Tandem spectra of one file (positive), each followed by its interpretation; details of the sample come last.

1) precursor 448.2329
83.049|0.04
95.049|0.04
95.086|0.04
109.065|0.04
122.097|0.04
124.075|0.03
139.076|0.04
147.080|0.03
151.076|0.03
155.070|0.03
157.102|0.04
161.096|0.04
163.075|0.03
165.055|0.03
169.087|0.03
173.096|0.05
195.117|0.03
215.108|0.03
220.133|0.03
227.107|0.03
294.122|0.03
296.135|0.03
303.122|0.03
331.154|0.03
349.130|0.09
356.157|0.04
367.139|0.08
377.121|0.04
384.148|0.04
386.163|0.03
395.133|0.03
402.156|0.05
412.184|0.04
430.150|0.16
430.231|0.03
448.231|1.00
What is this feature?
Low-mass fragments fit 151.076 C9H11O2+, 139.076 C8H11O2+, 122.097 C8H12N+, 95.086 C7H11+, 95.049 C6H7O+, 83.049 C5H7O+. No formula scored well. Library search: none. RT = 4.2 min

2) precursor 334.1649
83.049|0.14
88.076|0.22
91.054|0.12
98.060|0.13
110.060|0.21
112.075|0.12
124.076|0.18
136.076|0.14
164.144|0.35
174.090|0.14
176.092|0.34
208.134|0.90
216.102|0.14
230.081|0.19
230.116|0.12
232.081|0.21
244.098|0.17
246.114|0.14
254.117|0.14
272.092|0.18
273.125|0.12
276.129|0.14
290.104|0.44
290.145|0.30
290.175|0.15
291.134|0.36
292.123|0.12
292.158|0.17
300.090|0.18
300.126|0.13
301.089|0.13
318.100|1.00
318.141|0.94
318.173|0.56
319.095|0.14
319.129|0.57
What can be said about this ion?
Low-mass fragments fit 164.144 C11H18N+, 136.076 C8H10NO+, 124.076 C7H10NO+, 110.060 C6H8NO+, 98.060 C5H8NO+, 91.054 C7H7+, 88.076 C4H10NO+, 83.049 C5H7O+. No formula scored well. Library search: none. RT = 2.2 min

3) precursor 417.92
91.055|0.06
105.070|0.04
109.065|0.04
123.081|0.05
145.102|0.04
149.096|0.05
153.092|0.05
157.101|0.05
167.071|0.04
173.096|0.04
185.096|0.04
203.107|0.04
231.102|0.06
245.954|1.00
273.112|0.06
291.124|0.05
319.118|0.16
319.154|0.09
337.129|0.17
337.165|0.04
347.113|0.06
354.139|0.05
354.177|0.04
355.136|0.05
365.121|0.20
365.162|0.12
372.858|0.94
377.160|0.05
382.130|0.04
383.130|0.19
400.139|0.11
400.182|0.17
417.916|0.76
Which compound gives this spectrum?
Low-mass fragments fit 149.096 C10H13O+, 123.081 C8H11O+, 91.055 C7H7+. No formula scored well. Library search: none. RT = 4.6 min

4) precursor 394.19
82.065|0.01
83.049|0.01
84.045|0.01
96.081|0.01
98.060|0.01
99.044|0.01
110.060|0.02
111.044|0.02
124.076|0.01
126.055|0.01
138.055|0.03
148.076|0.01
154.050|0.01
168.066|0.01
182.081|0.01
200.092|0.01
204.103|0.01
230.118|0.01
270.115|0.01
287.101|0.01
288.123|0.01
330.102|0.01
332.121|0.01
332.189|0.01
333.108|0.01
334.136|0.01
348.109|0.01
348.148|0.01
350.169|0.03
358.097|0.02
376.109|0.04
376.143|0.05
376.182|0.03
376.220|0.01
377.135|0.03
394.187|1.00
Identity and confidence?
Low-mass fragments fit 168.066 C8H10NO3+, 154.050 C7H8NO3+, 138.055 C7H8NO2+, 126.055 C6H8NO2+, 124.076 C7H10NO+, 110.060 C6H8NO+, 99.044 C5H7O2+, 98.060 C5H8NO+, 96.081 C6H10N+, 84.045 C4H6NO+, 83.049 C5H7O+, 82.065 C5H8N+. Possible markers: 84.045 (glutamate or glutamine fragment). No formula scored well. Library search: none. RT = 0.7 min

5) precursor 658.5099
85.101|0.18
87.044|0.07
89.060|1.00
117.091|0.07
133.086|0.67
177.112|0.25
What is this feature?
Low-mass fragments fit 133.086 C6H13O3+, 117.091 C6H13O2+, 89.060 C4H9O2+, 87.044 C4H7O2+, 85.101 C6H13+. Possible markers: 133.086 (polyethylene glycol unit), 89.060 (polyethylene glycol unit). No formula scored well. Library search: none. RT = 11.0 min

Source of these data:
Source given for the study: environmental samples
Acquired on: Q Exactive
Preparation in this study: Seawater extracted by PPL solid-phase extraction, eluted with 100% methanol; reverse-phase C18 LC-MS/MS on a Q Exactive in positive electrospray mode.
This injection: method: C18 reverse phase, positive ESI, Q Exactive; material: seawater dissolved organic matter; extract: PPL solid-phase extraction, methanol elution
Project: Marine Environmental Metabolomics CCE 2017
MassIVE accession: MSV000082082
